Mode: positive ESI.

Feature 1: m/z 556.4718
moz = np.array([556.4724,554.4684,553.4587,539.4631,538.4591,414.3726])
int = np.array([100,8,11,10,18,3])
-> Tentative composition C36H62NO3+. Observed at 681 s.

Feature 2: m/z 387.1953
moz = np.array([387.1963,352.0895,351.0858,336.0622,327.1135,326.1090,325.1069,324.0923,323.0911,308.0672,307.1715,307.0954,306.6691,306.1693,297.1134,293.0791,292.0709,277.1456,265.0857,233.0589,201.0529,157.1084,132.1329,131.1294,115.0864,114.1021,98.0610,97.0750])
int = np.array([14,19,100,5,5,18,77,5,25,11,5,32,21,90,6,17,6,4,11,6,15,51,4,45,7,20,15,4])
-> By mass alone: 157.1084 C6H13N4O+, 131.1294 C5H15N4+, 115.0864 C5H11N2O+, 114.1021 C5H12N3+. No confident formula. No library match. Observed at 184 s.

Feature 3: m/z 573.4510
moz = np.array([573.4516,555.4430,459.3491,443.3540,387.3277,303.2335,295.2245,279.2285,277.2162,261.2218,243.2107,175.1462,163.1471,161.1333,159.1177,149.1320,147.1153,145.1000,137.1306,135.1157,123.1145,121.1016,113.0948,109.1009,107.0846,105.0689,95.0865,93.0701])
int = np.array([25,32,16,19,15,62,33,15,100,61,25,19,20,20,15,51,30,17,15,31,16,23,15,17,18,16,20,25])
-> Tentative composition C34H62NaO5+. This spectrum alone may not be enough to confirm it. Confidence 0.51. Observed at 498 s.
Assigned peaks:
  93.0701 C7H9+
  95.0865 C7H11+
  105.0689 C8H9+
  107.0846 C8H11+
  109.1009 C8H13+
  121.1016 C9H13+
  149.1320 C11H17+
  159.1177 C12H15+
  161.1333 C12H17+
  163.1471 C12H19+
  243.2107 C18H27+
  261.2218 C18H29O+
  277.2162 C18H29O2+
  279.2285 C16H32NaO2+
  295.2245 C16H32NaO3+
  573.4516 C34H62NaO5+ precursor

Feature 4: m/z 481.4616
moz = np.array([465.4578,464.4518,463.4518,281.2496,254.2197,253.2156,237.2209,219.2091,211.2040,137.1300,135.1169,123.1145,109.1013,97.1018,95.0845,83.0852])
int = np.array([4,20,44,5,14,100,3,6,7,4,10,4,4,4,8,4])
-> Likely formula C31H60O3 ([M+H]+, ion C31H61O3+). Class: Fatty Acyls. Confidence 0.99. Observed at 699 s.
Assigned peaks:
  135.1169 C10H15+
  253.2156 C16H29O2+
  463.4518 C31H59O2+ (loss of H2O)
Ranked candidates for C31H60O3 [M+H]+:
  25-hydroxyhentriacontane-14,16-dione, CCCCCCCCCCCCCC(=O)CC(=O)CCCCCCCCC(O)CCCCCC 0.08
  CCCCCCCCCCCCCC(=O)CC(=O)CCCCCCCCCCCC(O)CCC (in silico) 0.03
  other 0.89

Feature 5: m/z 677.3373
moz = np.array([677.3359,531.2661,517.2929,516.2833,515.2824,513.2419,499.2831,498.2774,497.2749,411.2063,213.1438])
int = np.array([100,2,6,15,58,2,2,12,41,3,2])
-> Neutral losses: C6H10O5 to 515.2824, C6H12O6 to 497.2749. No confident formula. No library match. Observed at 286 s.

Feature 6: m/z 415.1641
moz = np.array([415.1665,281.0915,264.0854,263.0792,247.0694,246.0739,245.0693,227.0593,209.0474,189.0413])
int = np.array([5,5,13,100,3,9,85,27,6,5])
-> Formula candidates: C17H27N4O6S+ 0.08. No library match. Observed at 243 s.

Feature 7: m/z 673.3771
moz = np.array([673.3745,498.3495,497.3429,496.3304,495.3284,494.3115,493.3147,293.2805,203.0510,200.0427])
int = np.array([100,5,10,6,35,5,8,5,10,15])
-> Tentative composition C36H56NaO10+. What was isolated is the M+2 isotope of that ion. Confidence 0.70. Observed at 296 s.

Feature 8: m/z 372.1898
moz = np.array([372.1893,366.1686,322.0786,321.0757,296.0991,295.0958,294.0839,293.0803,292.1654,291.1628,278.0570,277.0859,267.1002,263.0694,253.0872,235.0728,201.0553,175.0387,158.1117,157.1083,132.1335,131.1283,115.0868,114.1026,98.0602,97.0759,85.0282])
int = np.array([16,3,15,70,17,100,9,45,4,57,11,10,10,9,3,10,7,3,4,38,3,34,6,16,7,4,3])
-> By mass alone: 157.1083 C6H13N4O+, 115.0868 C5H11N2O+, 114.1026 C5H12N3+, 98.0602 C5H8NO+. No confident formula. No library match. Observed at 177 s.

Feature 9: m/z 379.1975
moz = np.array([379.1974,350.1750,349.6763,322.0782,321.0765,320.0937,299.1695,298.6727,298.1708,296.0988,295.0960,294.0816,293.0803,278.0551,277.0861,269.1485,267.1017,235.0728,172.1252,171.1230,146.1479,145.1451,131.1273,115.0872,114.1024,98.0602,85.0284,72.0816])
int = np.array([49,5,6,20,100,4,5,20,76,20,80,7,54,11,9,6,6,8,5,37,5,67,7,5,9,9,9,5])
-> The ion is C18H27N4O5+. A better scan would help confirm this. Some main peaks are unassigned, so the spectrum may be mixed. Observed at 194 s.

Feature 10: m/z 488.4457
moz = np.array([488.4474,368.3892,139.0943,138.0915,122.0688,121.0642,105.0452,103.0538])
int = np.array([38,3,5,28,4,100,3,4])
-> Tentatively N-Tetracosanoyltyramine, CCCCCCCCCCCCCCCCCCCCCCCC(=O)NCCc1ccc(O)cc1 or a related isomer (C32H57NO2, [M+H]+). Class: Phenols. Confidence 0.68. Observed at 648 s.
Assigned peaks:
  121.0642 C8H9O+
  138.0915 C8H12NO+
  488.4474 C32H58NO2+ precursor
Ranked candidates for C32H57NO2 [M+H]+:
  N-Tetracosanoyltyramine, CCCCCCCCCCCCCCCCCCCCCCCC(=O)NCCc1ccc(O)cc1 0.68
  other 0.32

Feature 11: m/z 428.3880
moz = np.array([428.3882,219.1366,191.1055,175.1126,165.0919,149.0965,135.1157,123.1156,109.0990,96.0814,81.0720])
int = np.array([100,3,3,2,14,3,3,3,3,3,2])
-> By mass alone: 149.0965 C10H13O+, 96.0814 C6H10N+. No confident formula. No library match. Observed at 660 s.

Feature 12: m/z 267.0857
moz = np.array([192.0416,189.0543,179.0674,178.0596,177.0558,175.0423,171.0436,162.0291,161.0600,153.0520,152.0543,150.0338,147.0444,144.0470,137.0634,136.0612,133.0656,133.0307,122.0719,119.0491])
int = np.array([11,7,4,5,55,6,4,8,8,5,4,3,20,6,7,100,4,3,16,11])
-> Tentative composition C13H15O6+. A better scan would help confirm this. Observed at 27 s.

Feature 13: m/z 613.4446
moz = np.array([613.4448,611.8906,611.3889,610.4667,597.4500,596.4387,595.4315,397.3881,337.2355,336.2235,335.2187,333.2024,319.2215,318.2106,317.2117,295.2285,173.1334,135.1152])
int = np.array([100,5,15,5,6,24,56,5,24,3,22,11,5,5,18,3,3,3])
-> Likely formula C36H62O6 ([M+Na]+, ion C36H62NaO6+). Confidence 0.76. Observed at 572 s.
Assigned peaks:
  173.1334 C13H17+
  317.2117 C20H29O3+
  333.2024 C18H30NaO4+
  335.2187 C18H32NaO4+
  337.2355 C18H34NaO4+
  595.4315 C36H60NaO5+ (loss of H2O)
  596.4387 C36H61NaO5+•
  613.4448 C36H62NaO6+ precursor

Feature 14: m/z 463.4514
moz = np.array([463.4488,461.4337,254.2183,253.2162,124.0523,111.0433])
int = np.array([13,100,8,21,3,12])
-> The ion is C31H59O2+. This ion alone may not settle the call. Observed at 698 s.

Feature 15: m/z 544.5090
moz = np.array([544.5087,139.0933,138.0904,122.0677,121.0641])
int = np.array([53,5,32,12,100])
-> Tentative composition C36H66NO2+. This ion alone may not settle the call. Confidence 0.51. Observed at 724 s.
Assigned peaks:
  121.0641 C8H9O+
  138.0904 C8H12NO+
  544.5087 C36H66NO2+ precursor

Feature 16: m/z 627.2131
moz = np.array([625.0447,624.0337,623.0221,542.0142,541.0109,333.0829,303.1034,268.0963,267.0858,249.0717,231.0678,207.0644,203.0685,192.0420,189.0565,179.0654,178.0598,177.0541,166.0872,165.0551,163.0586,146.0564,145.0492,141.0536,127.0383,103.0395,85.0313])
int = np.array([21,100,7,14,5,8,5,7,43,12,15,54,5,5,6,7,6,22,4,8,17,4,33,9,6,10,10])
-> Tentative composition C25H39O18+. Observed at 29 s.

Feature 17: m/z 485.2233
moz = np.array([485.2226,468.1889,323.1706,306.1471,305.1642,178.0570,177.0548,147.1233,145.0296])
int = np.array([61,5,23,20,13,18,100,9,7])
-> Neutral losses: C6H10O5 to 323.1706. By mass alone: 147.1233 C5H15N4O+. No confident formula. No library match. Observed at 65 s.

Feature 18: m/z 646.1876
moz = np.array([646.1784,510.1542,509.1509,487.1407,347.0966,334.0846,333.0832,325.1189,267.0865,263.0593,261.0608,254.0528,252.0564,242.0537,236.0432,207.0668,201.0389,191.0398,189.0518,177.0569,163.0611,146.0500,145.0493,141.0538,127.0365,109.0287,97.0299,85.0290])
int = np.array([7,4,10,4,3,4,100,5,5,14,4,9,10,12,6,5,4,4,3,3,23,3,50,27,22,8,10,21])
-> By mass alone: 109.0287 C6H5O2+, 85.0290 C4H5O2+. No confident formula. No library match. Observed at 29 s.

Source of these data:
Source given for the study: food metagenome
Instrument: maXis
Study design: Global FoodOmics survey of thousands of food and beverage samples, ethanol-extracted and profiled by untargeted LC-MS/MS. It includes a cider fermentation time series of apple juice and skin sampled over fermentation days across orchards and apple varieties.
Material: food
Extract: ethanol-water
Method: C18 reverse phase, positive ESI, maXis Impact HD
Study: GFOP - Food - Plate1-26;28
